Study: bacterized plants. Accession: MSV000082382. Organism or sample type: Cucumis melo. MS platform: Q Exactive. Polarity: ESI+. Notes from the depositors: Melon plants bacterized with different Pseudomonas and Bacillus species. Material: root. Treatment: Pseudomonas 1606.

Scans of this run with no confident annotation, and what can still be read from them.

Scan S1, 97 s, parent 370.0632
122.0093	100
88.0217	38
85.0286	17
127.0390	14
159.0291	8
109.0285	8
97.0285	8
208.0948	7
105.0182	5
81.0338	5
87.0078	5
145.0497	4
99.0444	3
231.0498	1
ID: C12H20NO8S2+; most likely C12H19NO8S2 as [M+H]+. No structure assigned. Confidence 0.90.
Assigned peaks: 81.0338 C5H5O+ | 85.0286 C4H5O2+ | 87.0078 C3H3O3+ | 88.0217 C3H6NS+ | 97.0285 C5H5O2+ | 105.0182 C3H5O4+ | 109.0285 C6H5O2+ | 127.0390 C6H7O3+ | 145.0497 C6H9O4+
Chance of each structure for C12H19NO8S2 [M+H]+: CN(C)C(=S)SC1OC(COC(=O)CC(=O)O)C(O)C(O)C1O (in silico) 17% | none of these 83%

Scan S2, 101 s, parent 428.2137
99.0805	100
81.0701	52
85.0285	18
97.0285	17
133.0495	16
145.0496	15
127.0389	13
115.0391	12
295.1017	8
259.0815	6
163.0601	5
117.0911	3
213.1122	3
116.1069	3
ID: Tentative formulas, best first: C17H34NO11+ (94% of fragment height). Top candidate: [M+NH4]+ of C17H30O11. If C17H34NO11+: fragment formulas: 295.1017 C11H19O9+, 163.0601 C6H11O5+, 145.0496 C6H9O4+, 133.0495 C5H9O4+, 127.0389 C6H7O3+, 115.0391 C5H7O3+, 99.0805 C6H11O+, 97.0285 C5H5O2+, 85.0285 C4H5O2+, 81.0701 C6H9+.

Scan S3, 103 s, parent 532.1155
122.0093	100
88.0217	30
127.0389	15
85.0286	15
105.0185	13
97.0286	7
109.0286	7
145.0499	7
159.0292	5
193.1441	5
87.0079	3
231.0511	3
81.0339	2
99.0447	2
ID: Fragments with one fitting formula: 105.0185 C3H5O4+, 85.0286 C4H5O2+.

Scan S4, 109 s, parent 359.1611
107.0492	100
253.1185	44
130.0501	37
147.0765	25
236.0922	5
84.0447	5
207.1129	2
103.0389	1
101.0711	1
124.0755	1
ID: C19H23N2O5+; most likely C19H22N2O5 as [M+H]+. No structure assigned. Class: Carboxylic acids and derivatives. Confidence 0.76.
Assigned peaks: 84.0447 C4H6NO+ | 107.0492 C7H7O+ | 130.0501 C5H8NO3+ | 147.0765 C5H11N2O3+ | 236.0922 C12H14NO4+ | 253.1185 C12H17N2O4+

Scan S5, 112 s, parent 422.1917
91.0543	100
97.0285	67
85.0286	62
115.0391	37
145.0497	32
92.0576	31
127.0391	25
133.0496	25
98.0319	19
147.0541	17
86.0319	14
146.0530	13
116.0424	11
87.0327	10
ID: Fragments with one fitting formula: 115.0391 C5H7O3+, 91.0543 C7H7+, 85.0286 C4H5O2+. Commonly read as 91.0543 (benzyl or tropylium), though other structures fit.

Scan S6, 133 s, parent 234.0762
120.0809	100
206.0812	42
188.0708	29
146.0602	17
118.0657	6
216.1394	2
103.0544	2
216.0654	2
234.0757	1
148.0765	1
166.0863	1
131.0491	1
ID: Tentatively n-carboxyacetyl-d-phenylalanine, O=C(O)CC(=O)NC(Cc1ccccc1)C(=O)O (C12H13NO5, [M+H-H2O]+). Class: Carboxylic acids and derivatives. Confidence 0.53.
Assigned peaks: 118.0657 C8H8N+ | 120.0809 C8H10N+ | 146.0602 C9H8NO+ loss of C3H4O3 | 188.0708 C11H10NO2+ loss of CH2O2 | 206.0812 C11H12NO3+ loss of CO | 234.0757 precursor
Chance of each structure for C12H13NO5 [M+H-H2O]+: n-carboxyacetyl-d-phenylalanine, O=C(O)CC(=O)NC(Cc1ccccc1)C(=O)O 53% | none of these 47%

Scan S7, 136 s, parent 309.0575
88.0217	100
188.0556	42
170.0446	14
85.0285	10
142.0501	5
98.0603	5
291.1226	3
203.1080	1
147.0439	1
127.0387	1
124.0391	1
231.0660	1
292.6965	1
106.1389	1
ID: Fragments with one fitting formula: 142.0501 C6H8NO3+, 85.0285 C4H5O2+. Tentative formulas, best first: C10H17N2O5S2+ (82% of fragment height).

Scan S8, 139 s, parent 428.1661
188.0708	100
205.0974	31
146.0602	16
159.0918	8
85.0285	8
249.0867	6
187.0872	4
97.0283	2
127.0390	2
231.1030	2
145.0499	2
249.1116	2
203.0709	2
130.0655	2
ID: Fragments with one fitting formula: 159.0918 C10H11N2+, 85.0285 C4H5O2+. Tentative formulas, best first: C18H26N3O9+ (98% of fragment height).

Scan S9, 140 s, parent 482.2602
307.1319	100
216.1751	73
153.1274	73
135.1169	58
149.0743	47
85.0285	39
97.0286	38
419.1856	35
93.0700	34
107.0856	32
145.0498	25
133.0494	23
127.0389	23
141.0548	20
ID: The ion is C21H40NO11+. Confidence 0.99.
Assigned peaks: 85.0285 C4H5O2+ | 93.0700 C7H9+ | 97.0286 C5H5O2+ | 107.0856 C8H11+ | 127.0389 C6H7O3+ | 133.0494 C5H9O4+ | 135.1169 C10H15+ | 141.0548 C7H9O3+ | 145.0498 C6H9O4+ | 153.1274 C10H17O+ | 216.1751 C15H22N+

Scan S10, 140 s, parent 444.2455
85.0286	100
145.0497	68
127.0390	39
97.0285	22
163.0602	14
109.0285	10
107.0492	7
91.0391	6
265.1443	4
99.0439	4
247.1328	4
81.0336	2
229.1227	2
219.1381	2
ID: Tentatively CCCCCCOC1OC(COC2OC(CO)C(O)C(O)C2O)C(O)C(O)C1O or a related isomer (C18H34O11, [M+NH4]+). Class: Fatty Acyls. Confidence 0.51.
Assigned peaks: 85.0286 C4H5O2+ | 91.0391 C3H7O3+ | 97.0285 C5H5O2+ | 99.0439 C5H7O2+ | 107.0492 C7H7O+ | 109.0285 C6H5O2+ | 127.0390 C6H7O3+ | 145.0497 C6H9O4+ | 163.0602 C6H11O5+ | 265.1443 C15H21O4+
Chance of each structure for C18H34O11 [M+NH4]+: CCCCCCOC1OC(CO)C(OC2OC(CO)C(O)C(O)C2O)C(O)C1O 25% | CCCCCCOC1OC(COC2OC(CO)C(O)C(O)C2O)C(O)C(O)C1O 4% | none of these 71%

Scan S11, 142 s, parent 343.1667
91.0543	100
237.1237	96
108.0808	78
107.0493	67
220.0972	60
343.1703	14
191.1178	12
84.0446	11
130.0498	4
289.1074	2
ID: C19H23N2O4+; most likely C19H22N2O4 as [M+H]+. No structure assigned. Class: Carboxylic acids and derivatives. Confidence 0.85.
Assigned peaks: 84.0446 C4H6NO+ | 91.0543 C7H7+ | 107.0493 C7H7O+ | 108.0808 C7H10N+ | 191.1178 C11H15N2O+ | 220.0972 C12H14NO3+ | 237.1237 C12H17N2O3+
Chance of each structure for C19H22N2O4 [M+H]+: O=C(CCC(NCc1ccccc1O)C(=O)O)NCc1ccccc1 (in silico) 13% | none of these 87%

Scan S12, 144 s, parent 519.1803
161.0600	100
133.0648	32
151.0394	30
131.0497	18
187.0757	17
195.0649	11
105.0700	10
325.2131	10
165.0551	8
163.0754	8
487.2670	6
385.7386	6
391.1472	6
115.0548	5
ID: Fragments with one fitting formula: 115.0548 C9H7+, 105.0700 C8H9+. Tentative formulas, best first: C19H32N2NaO13+ (92% of fragment height).

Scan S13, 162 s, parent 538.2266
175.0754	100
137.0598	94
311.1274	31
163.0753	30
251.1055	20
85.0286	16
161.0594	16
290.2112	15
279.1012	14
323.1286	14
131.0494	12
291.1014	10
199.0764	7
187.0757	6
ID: Tentatively COc1cc(C2Oc3c(OC)cc(C=CCO)cc3C2COC2OC(CO)C(O)C(O)C2O)ccc1O or a related isomer (C26H32O11, [M+NH4]+). Class: 2-arylbenzofuran flavonoids. Confidence 0.52.
Assigned peaks: 85.0286 C4H5O2+ | 131.0494 C9H7O+ | 137.0598 C8H9O2+ | 161.0594 C10H9O2+ | 163.0753 C10H11O2+ | 175.0754 C11H11O2+ | 187.0757 C12H11O2+ | 199.0764 C13H11O2+ | 251.1055 C17H15O2+ | 279.1012 C18H15O3+ | 290.2112 C18H28NO2+ | 291.1014 C19H15O3+ | 311.1274 C19H19O4+
Chance of each structure for C26H32O11 [M+NH4]+: Dehydrodiconiferyl alcohol 4-O-beta-D-glucopyranoside, COc1cc(C2Oc3c(OC)cc(C=CCO)cc3C2CO)ccc1OC1OC(CO)C(O)C(O)C1O 30% | COc1cc(C2Oc3c(OC)cc(C=CCO)cc3C2COC2OC(CO)C(O)C(O)C2O)ccc1O 5% | COc1cc(C2Oc3c(OC)cc(C=CCOC4OC(CO)C(O)C(O)C4O)cc3C2CO)ccc1O 5% | none of these 60%

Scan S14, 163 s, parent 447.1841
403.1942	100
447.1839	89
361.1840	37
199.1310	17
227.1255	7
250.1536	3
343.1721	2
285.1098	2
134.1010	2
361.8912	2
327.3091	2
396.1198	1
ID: C18H32NaO11+; most likely C18H32O11 as [M+Na]+. No structure assigned. This scan alone may not settle the call. Confidence 0.89.
Assigned peaks: 199.1310 C9H20NaO3+ | 227.1255 C10H20NaO4+ | 361.1840 C15H30NaO8+ loss of C3H2O3 | 403.1942 C17H32NaO9+ loss of CO2 | 447.1839 precursor

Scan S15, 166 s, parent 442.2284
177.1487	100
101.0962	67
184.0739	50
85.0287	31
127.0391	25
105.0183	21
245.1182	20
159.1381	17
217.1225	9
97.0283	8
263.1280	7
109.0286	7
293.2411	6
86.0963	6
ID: Fragments with one fitting formula: 105.0183 C3H5O4+, 86.0963 C5H12N+, 85.0287 C4H5O2+.

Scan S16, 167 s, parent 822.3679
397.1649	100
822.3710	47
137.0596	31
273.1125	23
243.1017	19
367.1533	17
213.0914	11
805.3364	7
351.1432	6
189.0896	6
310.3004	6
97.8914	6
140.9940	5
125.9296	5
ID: Best ion formula, uncertain: C39H61NNaO14S+. Another ion of the same compound would help confirm this. Confidence 0.73.
Assigned peaks: 137.0596 C8H9O2+ | 189.0896 C10H14NaO2+ | 822.3710 precursor

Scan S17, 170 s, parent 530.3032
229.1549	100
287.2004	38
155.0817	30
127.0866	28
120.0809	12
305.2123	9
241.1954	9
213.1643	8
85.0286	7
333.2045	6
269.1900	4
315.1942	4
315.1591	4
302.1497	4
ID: Fragments with one fitting formula: 120.0809 C8H10N+, 85.0286 C4H5O2+.

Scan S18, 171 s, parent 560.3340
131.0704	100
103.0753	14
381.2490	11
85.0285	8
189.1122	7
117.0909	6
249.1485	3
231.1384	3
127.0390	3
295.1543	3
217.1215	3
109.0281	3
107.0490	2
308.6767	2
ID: Fragments with one fitting formula: 85.0285 C4H5O2+. Tentative formulas, best first: C28H51NO8P+ (85% of fragment height).

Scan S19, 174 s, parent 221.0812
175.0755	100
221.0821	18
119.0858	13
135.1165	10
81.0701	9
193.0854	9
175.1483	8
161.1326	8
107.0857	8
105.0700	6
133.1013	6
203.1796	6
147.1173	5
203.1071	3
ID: C12H13O4+; most likely C12H12O4 as [M+H]+. No structure assigned. Confidence 0.77.
Assigned peaks: 81.0701 C6H9+ | 105.0700 C8H9+ | 107.0857 C8H11+ | 119.0858 C9H11+ | 133.1013 C10H13+ loss of C2O4 | 175.0755 C11H11O2+ loss of CH2O2 | 193.0854 C11H13O3+ loss of CO | 221.0821 precursor

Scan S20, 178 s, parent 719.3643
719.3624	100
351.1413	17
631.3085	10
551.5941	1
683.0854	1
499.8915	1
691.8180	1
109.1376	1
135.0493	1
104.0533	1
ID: Best ion formula, uncertain: C36H56NaO13+. Confidence 0.71.
Assigned peaks: 351.1413 C16H24NaO7+ | 719.3624 precursor
Chance of each structure for C36H56O13 [M+Na]+: CC1(C)C(=O)C(OC2OC(CO)C(O)C(O)C2O)CC2C1=CCC1C2(C)C(=O)CC2(C)C(C(C)(O)C(=O)CC(O)C(C)(C)O)C(O)CC12C 39% | none of these 61%

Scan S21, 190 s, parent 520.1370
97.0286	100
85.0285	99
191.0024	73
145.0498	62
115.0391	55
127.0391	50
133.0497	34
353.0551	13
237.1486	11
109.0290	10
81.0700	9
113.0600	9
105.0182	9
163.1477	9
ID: Fragments with one fitting formula: 115.0391 C5H7O3+, 109.0290 C6H5O2+, 105.0182 C3H5O4+, 85.0285 C4H5O2+, 81.0700 C6H9+. Tentative formulas, best first: C29H23NNaO7+ (97% of fragment height).

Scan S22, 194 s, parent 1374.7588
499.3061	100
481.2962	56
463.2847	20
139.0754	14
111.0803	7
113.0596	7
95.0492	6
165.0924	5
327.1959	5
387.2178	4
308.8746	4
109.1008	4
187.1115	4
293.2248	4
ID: C72H112NO24+; most likely C36H54O12 as [2M+NH4]+. No structure assigned. Class: Steroids and steroid derivatives. Another ion of the same compound would help confirm this. Confidence 0.89.
Assigned peaks: 95.0492 C6H7O+ | 111.0803 C7H11O+ | 113.0596 C6H9O2+ | 139.0754 C8H11O2+ | 165.0924 C10H13O2+ | 327.1959 C21H27O3+ | 387.2178 C23H31O5+ | 463.2847 C30H39O4+ | 481.2962 C30H41O5+ | 499.3061 C30H43O6+

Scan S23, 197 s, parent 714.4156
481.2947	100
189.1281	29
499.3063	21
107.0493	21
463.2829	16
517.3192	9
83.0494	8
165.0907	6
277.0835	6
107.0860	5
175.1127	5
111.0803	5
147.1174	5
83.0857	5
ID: Fragments with one fitting formula: 147.1174 C11H15+, 107.0860 C8H11+.

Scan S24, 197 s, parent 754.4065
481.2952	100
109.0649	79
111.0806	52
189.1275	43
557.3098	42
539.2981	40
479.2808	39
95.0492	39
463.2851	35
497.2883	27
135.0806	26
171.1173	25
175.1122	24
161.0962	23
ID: Best ion formula, uncertain: C38H60NO14+. Confidence 0.86.
Assigned peaks: 95.0492 C6H7O+ | 109.0649 C7H9O+ | 111.0806 C7H11O+ | 135.0806 C9H11O+ | 161.0962 C11H13O+ | 171.1173 C13H15+ | 175.1122 C12H15O+ | 189.1275 C13H17O+ | 481.2952 C30H41O5+ | 497.2883 C30H41O6+ | 557.3098 C32H45O8+

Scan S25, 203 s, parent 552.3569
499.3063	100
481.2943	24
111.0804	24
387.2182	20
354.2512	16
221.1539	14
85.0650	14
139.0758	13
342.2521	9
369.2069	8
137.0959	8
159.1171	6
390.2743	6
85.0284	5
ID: C30H50NO8+; most likely C30H46O8 as [M+NH4]+. No structure assigned. Class: Steroids and steroid derivatives. Confidence 0.88.
Assigned peaks: 85.0284 C4H5O2+ | 85.0650 C5H9O+ | 111.0804 C7H11O+ | 137.0959 C9H13O+ | 139.0758 C8H11O2+ | 159.1171 C12H15+ | 221.1539 C14H21O2+ | 354.2512 C16H36NO7+ | 481.2943 C30H41O5+ loss of H9NO3 | 499.3063 C30H43O6+ loss of 2 H2O + NH3

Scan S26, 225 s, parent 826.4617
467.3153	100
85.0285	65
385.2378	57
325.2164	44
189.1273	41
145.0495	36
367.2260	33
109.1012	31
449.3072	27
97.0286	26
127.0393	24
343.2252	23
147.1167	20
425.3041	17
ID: C42H68NO15+; most likely C42H64O15 as [M+NH4]+. No structure assigned. Class: Steroids and steroid derivatives. Confidence 0.87.
Assigned peaks: 85.0285 C4H5O2+ | 97.0286 C5H5O2+ | 109.1012 C8H13+ | 127.0393 C6H7O3+ | 145.0495 C6H9O4+ | 147.1167 C11H15+ | 189.1273 C13H17O+ | 325.2164 C22H29O2+ | 343.2252 C22H31O3+ | 367.2260 C24H31O3+ | 385.2378 C24H33O4+ | 425.3041 C28H41O3+ | 449.3072 C30H41O3+ | 467.3153 C30H43O4+

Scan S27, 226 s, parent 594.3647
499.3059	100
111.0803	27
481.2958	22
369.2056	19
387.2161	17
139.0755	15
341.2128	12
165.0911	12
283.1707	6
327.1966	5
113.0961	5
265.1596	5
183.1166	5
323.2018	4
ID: Tentatively CC(=O)OC(C)(C)C=CC(=O)C(C)(O)C1C(O)CC2(C)C3C(O)C=C4C(CC(O)C(O)C4(C)C)C3(C)C(=O)CC12C or a related isomer (C32H48O9, [M+NH4]+). Confidence 0.50.
Assigned peaks: 111.0803 C7H11O+ | 113.0961 C7H13O+ | 139.0755 C8H11O2+ | 165.0911 C10H13O2+ | 183.1166 C14H15+ | 265.1596 C19H21O+ | 283.1707 C19H23O2+ | 323.2018 C22H27O2+ | 327.1966 C21H27O3+ | 341.2128 C22H29O3+ | 387.2161 C23H31O5+ | 481.2958 C30H41O5+ | 499.3059 C30H43O6+ loss of C2H9NO3
Chance of each structure for C32H48O9 [M+NH4]+: CC(=O)OC(C)(C)C=CC(=O)C(C)(O)C1C(O)CC2(C)C3C(O)C=C4C(CC(O)C(O)C4(C)C)C3(C)C(=O)CC12C 34% | CC(=O)OC1C(C(C)(O)C(=O)C=CC(C)(C)O)C2(C)CC(=O)C3(C)C4CC(O)C(O)C(C)(C)C4=CCC3C2(C)C1O 5% | CC(=O)OC(C)(C)C=CC(=O)C(C)(O)C1C(O)CC2(C)C3CC=C(C(C)C)C(CC(=O)CO)C3(CO)C(=O)CC12C 4% | CC(=O)OC1C(O)C(C(C)(O)C(=O)C=CC(C)(C)O)C2(C)CC(=O)C3(C)C4CC(O)C(O)C(C)(C)C4=CCC3C12C 4% | none of these 53%

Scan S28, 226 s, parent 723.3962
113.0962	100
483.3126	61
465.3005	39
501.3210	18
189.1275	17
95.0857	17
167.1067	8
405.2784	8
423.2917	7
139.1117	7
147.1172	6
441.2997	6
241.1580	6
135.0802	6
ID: C38H59O13+; most likely C38H58O13 as [M+H]+. No structure assigned. Class: Steroids and steroid derivatives. Confidence 0.87.
Assigned peaks: 95.0857 C7H11+ | 113.0962 C7H13O+ | 135.0802 C9H11O+ | 139.1117 C9H15O+ | 147.1172 C11H15+ | 167.1067 C10H15O2+ | 189.1275 C13H17O+ | 241.1580 C17H21O+ | 405.2784 C28H37O2+ | 423.2917 C28H39O3+ | 441.2997 C28H41O4+ | 465.3005 C30H41O4+ | 483.3126 C30H43O5+ | 501.3210 C30H45O6+
Chance of each structure for C38H58O13 [M+H]+: Arvenin II, CC(=O)OC(C)(C)CCC(=O)C(C)(O)C1C(O)CC2(C)C3CC=C4C(CC(OC5OC(CO)C(O)C(O)C5O)C(=O)C4(C)C)C3(C)C(=O)CC12C 15% | none of these 85%

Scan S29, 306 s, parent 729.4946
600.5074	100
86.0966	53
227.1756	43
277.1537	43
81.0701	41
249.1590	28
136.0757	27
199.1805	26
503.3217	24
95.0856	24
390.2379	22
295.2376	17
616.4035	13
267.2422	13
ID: C39H65N6O7+; most likely C39H64N6O7 as [M+H]+. No structure assigned. Confidence 0.93.
Assigned peaks: 81.0701 C6H9+ | 86.0966 C5H12N+ | 95.0856 C7H11+ | 136.0757 C8H10NO+ | 199.1805 C11H23N2O+ | 227.1756 C12H23N2O2+ | 249.1590 C14H21N2O2+ | 267.2422 C16H31N2O+ | 295.2376 C17H31N2O2+ | 616.4035 C33H54N5O6+
